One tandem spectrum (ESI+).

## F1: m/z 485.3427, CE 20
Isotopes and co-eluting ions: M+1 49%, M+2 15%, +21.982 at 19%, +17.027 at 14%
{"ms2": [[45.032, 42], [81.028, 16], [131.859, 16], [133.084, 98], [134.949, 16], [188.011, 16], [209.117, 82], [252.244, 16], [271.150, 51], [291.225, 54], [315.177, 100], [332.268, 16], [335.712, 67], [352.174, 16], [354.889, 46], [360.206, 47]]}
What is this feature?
Ion formula probably C27H49O7+. Elutes at 27.6 min.
Candidates for C27H48O7 [M+H]+, with the chance of each: CCCCCCCCCc1ccc(OCCOCCOCCOCCOCCOCCO)cc1 (0.38); other (0.62)
Annotated peaks: 332.268: C22H36O2+•; 315.177: C16H27O6+ (C11H22O lost); 209.117: C12H17O3+; 45.032: C2H5O+

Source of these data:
Source: Homo sapiens
Instrument: Bruker TIMS tof MS
Extract: FASP residue (concentrate)
Material: urine
This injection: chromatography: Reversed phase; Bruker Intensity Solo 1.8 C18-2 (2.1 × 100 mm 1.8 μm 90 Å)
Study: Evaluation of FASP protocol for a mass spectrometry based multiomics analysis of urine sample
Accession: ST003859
